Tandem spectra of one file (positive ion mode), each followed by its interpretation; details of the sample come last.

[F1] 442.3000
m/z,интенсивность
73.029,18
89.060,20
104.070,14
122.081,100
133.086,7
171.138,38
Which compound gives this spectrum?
Tentative formulas, best first: C20H44NO9+ 0.79. Assuming C20H44NO9+: fragment formulas: 171.138 C10H19O2+, 89.060 C4H9O2+, 73.029 C3H5O2+. Retention time: 217 s.

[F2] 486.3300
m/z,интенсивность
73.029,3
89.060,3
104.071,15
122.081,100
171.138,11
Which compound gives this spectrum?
Small ions: 122.081 C4H12NO3+, 104.071 C4H10NO2+. Retention time: 218 s.

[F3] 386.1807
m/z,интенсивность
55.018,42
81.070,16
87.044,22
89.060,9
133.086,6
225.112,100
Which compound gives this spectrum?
Ion formula probably C18H28NO8+. Confidence 0.81. Retention time: 231 s.
Assigned peaks: 225.112 C12H17O4+ | 89.060 C4H9O2+ | 87.044 C4H7O2+ | 81.070 C6H9+ | 55.018 C3H3O+

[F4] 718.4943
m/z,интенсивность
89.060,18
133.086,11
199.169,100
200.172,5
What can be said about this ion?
Tentatively CCCCCCCCCC(=O)OCCOCCOCCOCCOCCOCCOCCOCCOCCOCCOCCOCCO (C34H68O14, [M+NH4]+). Likely class: Fatty Acyls. Confidence 0.62. Retention time: 249 s.
Assigned peaks: 199.169 C12H23O2+ | 89.060 C4H9O2+
Ranked candidates for C34H68O14 [M+NH4]+: CCCCCCCCCC(=O)OCCOCCOCCOCCOCCOCCOCCOCCOCCOCCOCCOCCO, p=62% | none of these, p=38%

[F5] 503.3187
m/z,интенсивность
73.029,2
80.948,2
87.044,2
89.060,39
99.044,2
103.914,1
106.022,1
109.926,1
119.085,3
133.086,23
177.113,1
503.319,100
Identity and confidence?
Small ions: 119.085 C9H11+, 99.044 C5H7O2+, 89.060 C4H9O2+, 87.044 C4H7O2+, 73.029 C3H5O2+. Tentative formulas, best first: C26H47O9+ 0.10. Retention time: 252 s.

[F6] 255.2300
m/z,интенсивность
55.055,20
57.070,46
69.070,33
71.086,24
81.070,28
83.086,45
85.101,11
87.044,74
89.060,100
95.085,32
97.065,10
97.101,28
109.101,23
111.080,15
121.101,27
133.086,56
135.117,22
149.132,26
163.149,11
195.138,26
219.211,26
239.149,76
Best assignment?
Likely formula C16H30O2 ([M+H]+, ion C16H31O2+). Confidence 0.75. Retention time: 255 s.
Assigned peaks: 219.211 C16H27+ | 135.117 C10H15+ | 121.101 C9H13+ | 111.080 C7H11O+ | 109.101 C8H13+ | 97.101 C7H13+ | 97.065 C6H9O+ | 95.085 C7H11+ | 87.044 C4H7O2+ | 85.101 C6H13+ | 83.086 C6H11+ | 81.070 C6H9+ | 71.086 C5H11+ | 69.070 C5H9+ | 57.070 C4H9+ | 55.055 C4H7+

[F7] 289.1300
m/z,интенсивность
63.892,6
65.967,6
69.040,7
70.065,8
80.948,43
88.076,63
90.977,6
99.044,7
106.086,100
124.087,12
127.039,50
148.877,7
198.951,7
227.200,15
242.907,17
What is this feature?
Small ions: 106.086 C4H12NO2+, 99.044 C5H7O2+, 88.076 C4H10NO+, 70.065 C4H8N+. Tentative formulas, best first: C14H17N4O3+ 0.20. Retention time: 257 s.

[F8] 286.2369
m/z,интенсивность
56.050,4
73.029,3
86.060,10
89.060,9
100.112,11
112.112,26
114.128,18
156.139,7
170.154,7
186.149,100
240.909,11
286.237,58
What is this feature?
Ion formula probably C16H32NO3+. Confidence 0.58. Retention time: 260 s.
Assigned peaks: 286.237 C16H32NO3+ (precursor) | 186.149 C10H20NO2+ | 170.154 C10H20NO+ | 156.139 C9H18NO+ | 114.128 C7H16N+ | 112.112 C7H14N+ | 100.112 C6H14N+ | 86.060 C4H8NO+

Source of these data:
Source given for the study: environmental samples
Mass spectrometer: Q Exactive
Preparation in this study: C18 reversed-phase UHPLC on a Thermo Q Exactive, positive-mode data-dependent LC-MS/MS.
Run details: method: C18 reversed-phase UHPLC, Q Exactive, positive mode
Study: EMP 500 Metabolomics
MassIVE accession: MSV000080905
